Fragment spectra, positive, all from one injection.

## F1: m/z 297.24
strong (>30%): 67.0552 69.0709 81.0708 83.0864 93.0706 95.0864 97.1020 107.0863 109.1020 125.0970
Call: By mass alone: 93.0706 C7H9+. RT = 298 s

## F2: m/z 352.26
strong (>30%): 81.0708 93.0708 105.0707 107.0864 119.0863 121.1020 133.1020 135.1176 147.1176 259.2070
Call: By mass alone: 119.0863 C9H11+. RT = 300 s

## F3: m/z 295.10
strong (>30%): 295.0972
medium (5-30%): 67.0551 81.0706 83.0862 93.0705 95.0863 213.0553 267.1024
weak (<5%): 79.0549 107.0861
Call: By mass alone: 107.0861 C8H11+, 95.0863 C7H11+, 93.0705 C7H9+, 83.0862 C6H11+, 81.0706 C6H9+, 79.0549 C6H7+. RT = 302 s

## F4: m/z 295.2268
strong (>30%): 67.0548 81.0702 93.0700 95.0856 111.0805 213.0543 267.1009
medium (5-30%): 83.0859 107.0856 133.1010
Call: By mass alone: 111.0805 C7H11O+, 107.0856 C8H11+, 95.0856 C7H11+, 93.0700 C7H9+, 83.0859 C6H11+, 81.0702 C6H9+, 67.0548 C5H7+. RT = 302 s

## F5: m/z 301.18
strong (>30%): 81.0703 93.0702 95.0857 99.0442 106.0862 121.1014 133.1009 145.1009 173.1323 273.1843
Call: By mass alone: 173.1323 C13H17+, 106.0862 C4H12NO2+, 99.0442 C5H7O2+, 95.0857 C7H11+, 93.0702 C7H9+, 81.0703 C6H9+. RT = 302 s

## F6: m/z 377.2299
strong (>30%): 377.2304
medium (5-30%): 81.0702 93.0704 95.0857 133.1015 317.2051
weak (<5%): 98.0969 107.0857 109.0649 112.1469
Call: By mass alone: 109.0649 C7H9O+, 107.0857 C8H11+, 98.0969 C6H12N+, 95.0857 C7H11+, 93.0704 C7H9+, 81.0702 C6H9+. RT = 303 s

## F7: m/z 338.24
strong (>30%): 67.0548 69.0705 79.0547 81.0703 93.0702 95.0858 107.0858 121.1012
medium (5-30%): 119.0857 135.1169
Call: Ion formula probably C20H33O4+. What was isolated is the M+1 isotope of that ion. RT = 304 s

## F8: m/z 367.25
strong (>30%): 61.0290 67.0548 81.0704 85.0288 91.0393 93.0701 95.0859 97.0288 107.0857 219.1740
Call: By mass alone: 107.0857 C8H11+, 97.0288 C5H5O2+, 95.0859 C7H11+, 93.0701 C7H9+, 91.0393 C3H7O3+, 85.0288 C4H5O2+, 81.0704 C6H9+, 67.0548 C5H7+, 61.0290 C2H5O2+. RT = 305 s

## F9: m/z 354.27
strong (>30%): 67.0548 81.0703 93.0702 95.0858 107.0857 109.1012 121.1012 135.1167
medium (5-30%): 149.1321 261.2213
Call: By mass alone: 149.1321 C11H17+, 109.1012 C8H13+, 107.0857 C8H11+, 95.0858 C7H11+, 93.0702 C7H9+, 81.0703 C6H9+, 67.0548 C5H7+. RT = 305 s

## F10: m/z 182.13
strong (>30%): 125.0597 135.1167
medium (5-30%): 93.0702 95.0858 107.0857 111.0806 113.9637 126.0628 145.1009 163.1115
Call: By mass alone: 125.0597 C7H9O2+, 111.0806 C7H11O+, 107.0857 C8H11+, 95.0858 C7H11+, 93.0702 C7H9+. RT = 306 s

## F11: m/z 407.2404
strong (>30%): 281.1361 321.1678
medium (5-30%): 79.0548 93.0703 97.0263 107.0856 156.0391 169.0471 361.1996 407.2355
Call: By mass alone: 107.0856 C8H11+, 93.0703 C7H9+, 79.0548 C6H7+. RT = 306 s

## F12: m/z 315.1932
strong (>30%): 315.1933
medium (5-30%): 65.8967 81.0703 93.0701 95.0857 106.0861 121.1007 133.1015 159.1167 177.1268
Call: By mass alone: 159.1167 C12H15+, 106.0861 C4H12NO2+, 95.0857 C7H11+, 93.0701 C7H9+, 81.0703 C6H9+. RT = 306 s

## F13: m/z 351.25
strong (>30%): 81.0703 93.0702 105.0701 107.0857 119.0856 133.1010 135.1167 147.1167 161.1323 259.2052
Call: By mass alone: 119.0856 C9H11+, 107.0857 C8H11+, 105.0701 C8H9+, 93.0702 C7H9+, 81.0703 C6H9+. RT = 307 s

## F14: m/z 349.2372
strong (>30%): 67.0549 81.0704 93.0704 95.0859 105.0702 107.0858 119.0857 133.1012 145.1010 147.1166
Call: By mass alone: 119.0857 C9H11+, 107.0858 C8H11+, 105.0702 C8H9+, 95.0859 C7H11+, 93.0704 C7H9+, 81.0704 C6H9+, 67.0549 C5H7+. RT = 307 s

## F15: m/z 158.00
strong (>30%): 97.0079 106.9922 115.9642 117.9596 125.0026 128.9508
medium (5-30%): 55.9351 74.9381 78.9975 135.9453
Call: Reads as inorganic or metal-containing ion. A better scan would help confirm this. RT = 308 s

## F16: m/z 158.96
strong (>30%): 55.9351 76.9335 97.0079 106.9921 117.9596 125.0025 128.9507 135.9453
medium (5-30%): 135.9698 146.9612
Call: Likely calcium adduct ion: CaC4H2NO2Na+. RT = 309 s

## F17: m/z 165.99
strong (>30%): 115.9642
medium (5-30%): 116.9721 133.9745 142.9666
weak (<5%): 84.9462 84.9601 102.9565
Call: Reads as inorganic or metal-containing ion. RT = 309 s

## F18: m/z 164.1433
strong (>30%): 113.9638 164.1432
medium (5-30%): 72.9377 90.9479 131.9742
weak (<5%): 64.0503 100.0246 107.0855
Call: Reads as inorganic or metal-containing ion. RT = 310 s

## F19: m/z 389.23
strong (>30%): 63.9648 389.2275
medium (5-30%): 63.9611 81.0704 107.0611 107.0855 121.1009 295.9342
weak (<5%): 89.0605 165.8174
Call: By mass alone: 107.0855 C8H11+, 107.0611 C6H7N2+, 81.0704 C6H9+. RT = 311 s

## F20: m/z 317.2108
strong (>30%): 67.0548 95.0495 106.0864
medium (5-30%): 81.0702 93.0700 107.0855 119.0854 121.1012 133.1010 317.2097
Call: By mass alone: 119.0854 C9H11+, 107.0855 C8H11+, 106.0864 C4H12NO2+, 95.0495 C6H7O+, 93.0700 C7H9+, 81.0702 C6H9+, 67.0548 C5H7+. RT = 314 s

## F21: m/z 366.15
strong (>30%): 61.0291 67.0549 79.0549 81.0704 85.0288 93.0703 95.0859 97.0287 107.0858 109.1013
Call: By mass alone: 109.1013 C8H13+, 107.0858 C8H11+, 97.0287 C5H5O2+, 95.0859 C7H11+, 93.0703 C7H9+, 85.0288 C4H5O2+, 81.0704 C6H9+, 79.0549 C6H7+, 67.0549 C5H7+, 61.0291 C2H5O2+. RT = 314 s

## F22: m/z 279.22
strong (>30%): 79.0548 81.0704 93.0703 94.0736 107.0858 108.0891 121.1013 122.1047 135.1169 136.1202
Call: By mass alone: 79.0548 C6H7+. RT = 316 s

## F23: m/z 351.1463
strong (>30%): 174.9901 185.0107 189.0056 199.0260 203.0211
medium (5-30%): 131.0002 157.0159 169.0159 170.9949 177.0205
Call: Unknown. RT = 317 s

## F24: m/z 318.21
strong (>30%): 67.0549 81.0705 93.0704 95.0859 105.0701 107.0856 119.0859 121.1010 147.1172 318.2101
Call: By mass alone: 107.0856 C8H11+, 105.0701 C8H9+, 95.0859 C7H11+, 93.0704 C7H9+, 81.0705 C6H9+, 67.0549 C5H7+. RT = 317 s

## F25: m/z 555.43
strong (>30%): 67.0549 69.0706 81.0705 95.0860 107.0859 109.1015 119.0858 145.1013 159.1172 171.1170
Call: By mass alone: 171.1170 C13H15+, 159.1172 C12H15+, 119.0858 C9H11+, 109.1015 C8H13+, 107.0859 C8H11+, 95.0860 C7H11+, 81.0705 C6H9+, 69.0706 C5H9+, 67.0549 C5H7+. RT = 317 s

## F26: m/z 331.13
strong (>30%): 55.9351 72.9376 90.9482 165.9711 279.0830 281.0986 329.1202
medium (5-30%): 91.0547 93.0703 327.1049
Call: By mass alone: 93.0703 C7H9+, 91.0547 C7H7+. Possible markers: 91.0547 (benzyl or tropylium). RT = 318 s

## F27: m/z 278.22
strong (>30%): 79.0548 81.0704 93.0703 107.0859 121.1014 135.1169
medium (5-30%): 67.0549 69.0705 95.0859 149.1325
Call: Ion formula probably C18H29O2+. What was isolated is the M+1 isotope of that ion. RT = 319 s

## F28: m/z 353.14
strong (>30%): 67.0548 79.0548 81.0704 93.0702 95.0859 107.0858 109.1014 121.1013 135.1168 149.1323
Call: By mass alone: 149.1323 C11H17+, 109.1014 C8H13+, 107.0858 C8H11+, 95.0859 C7H11+, 93.0702 C7H9+, 81.0704 C6H9+, 79.0548 C6H7+, 67.0548 C5H7+. RT = 319 s

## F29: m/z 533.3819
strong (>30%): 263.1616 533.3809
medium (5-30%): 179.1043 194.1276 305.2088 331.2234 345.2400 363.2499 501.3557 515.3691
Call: Unassigned. RT = 319 s

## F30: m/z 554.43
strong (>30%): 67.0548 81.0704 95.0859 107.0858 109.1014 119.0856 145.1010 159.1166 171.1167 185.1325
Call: By mass alone: 171.1167 C13H15+, 159.1166 C12H15+, 119.0856 C9H11+, 109.1014 C8H13+, 107.0858 C8H11+, 95.0859 C7H11+, 81.0704 C6H9+, 67.0548 C5H7+. RT = 320 s

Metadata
Organism: Euphorbiaceae
Instrument: Q-Exactive Plus
Preparation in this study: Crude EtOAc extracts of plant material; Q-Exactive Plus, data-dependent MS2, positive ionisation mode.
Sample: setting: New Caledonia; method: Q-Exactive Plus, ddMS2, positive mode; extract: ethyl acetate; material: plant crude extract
Title: New Caledonian Euphorbiaceae part1
Tags: euphorbiaceae, new-caledonia
MassIVE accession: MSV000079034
